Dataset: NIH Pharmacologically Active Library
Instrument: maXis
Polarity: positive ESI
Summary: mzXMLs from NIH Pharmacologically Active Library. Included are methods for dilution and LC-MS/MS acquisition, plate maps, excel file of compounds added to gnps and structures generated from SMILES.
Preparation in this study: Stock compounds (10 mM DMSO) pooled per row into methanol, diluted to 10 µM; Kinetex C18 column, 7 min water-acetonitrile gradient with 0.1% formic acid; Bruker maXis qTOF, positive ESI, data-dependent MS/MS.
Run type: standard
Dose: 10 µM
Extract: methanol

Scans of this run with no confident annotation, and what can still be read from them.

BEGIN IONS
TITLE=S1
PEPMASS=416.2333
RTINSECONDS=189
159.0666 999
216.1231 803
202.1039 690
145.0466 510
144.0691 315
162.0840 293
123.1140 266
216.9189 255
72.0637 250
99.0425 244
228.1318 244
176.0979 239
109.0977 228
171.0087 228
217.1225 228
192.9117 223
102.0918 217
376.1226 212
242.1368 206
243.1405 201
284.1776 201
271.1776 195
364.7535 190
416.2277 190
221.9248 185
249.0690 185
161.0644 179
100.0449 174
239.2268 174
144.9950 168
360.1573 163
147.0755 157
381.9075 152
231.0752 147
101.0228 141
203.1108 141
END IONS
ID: Best ion formula, uncertain: C20H34NO8+. This scan alone may not settle the call. Much of the strong signal is not assigned to this ion.

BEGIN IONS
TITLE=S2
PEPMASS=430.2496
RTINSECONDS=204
216.1232 999 C10H18NO4+
159.0662 957 C7H11O4+ (piece *CCOC(=O)CCC(=O)OC)
115.0400 468 C5H7O3+ (piece *C(=O)CCC(=O)OC)
123.1147 271 C9H15+
99.0450 225 C5H7O2+
216.1516 195
217.1283 189
102.0905 183 C5H12NO+
160.0691 166
219.9014 134
72.0215 107
335.2187 101 C20H31O4+ (CH5NO4 lost)
291.0360 99
47.9400 92
100.0489 92
399.9251 92
209.1139 88
216.0813 86 C16H10N+
176.0872 84
116.0443 82
106.1308 80
242.1445 80
249.9335 80
90.0497 76
298.1928 73
307.1363 73 C13H23O8+ (C8H13N lost)
402.1851 57
END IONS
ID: [M+H]+ of C21H35NO8, probably COC(=O)CCC(=O)OCCN1C(C)(C)CC(OC(=O)CCC(=O)OC)CC1(C)C. Estimated probability 0.75.
Structure candidates for C21H35NO8 [M+H]+, most likely first: COC(=O)CCC(=O)OCCN1C(C)(C)CC(OC(=O)CCC(=O)OC)CC1(C)C 75%; other 25%

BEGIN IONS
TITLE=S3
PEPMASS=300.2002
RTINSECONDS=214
150.0918 999 C9H12NO+ (C10H14O lost)
105.0681 638 C8H9+ (C11H17NO2 lost)
133.0636 555 C9H9O+ (C10H17NO lost)
109.0645 291 C7H9O+ (C12H17NO lost)
151.0941 227
282.1854 218 C19H24NO+ (H2O lost)
92.0600 181
135.0709 169
185.9651 169
247.9325 169
103.0512 165
107.0474 165 C7H7O+ (C12H19NO lost)
106.0674 156
124.9412 156
80.0862 150
131.0588 150
56.0720 147
134.0674 147
119.0850 144 C9H11+ (C10H15NO2 lost)
126.0985 144
132.0793 144 C9H10N+ (C10H16O2 lost)
135.0904 144
91.0545 141 C7H7+
136.0722 141
99.9714 129
106.8951 129
284.1946 123
183.9702 116
134.9400 110
282.9512 110
285.1684 110
87.9021 104
104.0600 104
157.9427 101
261.0775 101
141.8608 95
END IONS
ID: Tentatively nylidrin, CC(CCc1ccccc1)NC(C)C(O)c1ccc(O)cc1 (C19H25NO2, [M+H]+). Estimated probability 0.58.
Structure candidates for C19H25NO2 [M+H]+, most likely first: nylidrin, CC(CCc1ccccc1)NC(C)C(O)c1ccc(O)cc1 58%; other 42%
